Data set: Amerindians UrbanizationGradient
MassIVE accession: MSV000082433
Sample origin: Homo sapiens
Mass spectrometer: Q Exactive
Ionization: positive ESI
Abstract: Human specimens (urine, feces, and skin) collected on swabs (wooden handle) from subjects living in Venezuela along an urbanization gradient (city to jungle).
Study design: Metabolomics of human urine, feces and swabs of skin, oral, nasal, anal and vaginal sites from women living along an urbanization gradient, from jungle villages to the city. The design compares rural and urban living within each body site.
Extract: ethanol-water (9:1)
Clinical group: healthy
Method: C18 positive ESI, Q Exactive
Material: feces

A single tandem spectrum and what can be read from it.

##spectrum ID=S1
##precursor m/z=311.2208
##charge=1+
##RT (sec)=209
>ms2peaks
71.049 / 19.9 <C4H7O+> | 81.070 / 26.1 <C6H9+>
83.086 / 21.6 <C6H11+> | 93.070 / 25.2 <C7H9+>
95.086 / 32.9 <C7H11+> | 99.044 / 20.2 <C5H7O2+>
99.080 / 22.8 <C6H11O+> | 105.070 / 20.7 <C8H9+>
107.085 / 38.3 <C8H11+> | 109.101 / 24.6 <C8H13+>
119.085 / 22.6 <C9H11+> | 121.101 / 23.7
122.096 / 39.0 | 123.080 / 27.3 <C8H11O+>
123.100 / 47.9 | 125.096 / 55.4 <C8H13O+>
127.112 / 23.5 <C8H15O+> | 133.101 / 21.4
155.107 / 21.3 <C9H15O2+> | 182.117 / 26.8
183.121 / 71.0 | 184.123 / 100.0
185.126 / 80.3 | 211.075 / 25.1
225.091 / 32.9 | 250.189 / 27.4
275.200 / 31.5 <C18H27O2+> | 293.210 / 23.3 <C18H29O3+>
Annotation: The ion is C18H31O4+. (p = 0.98)
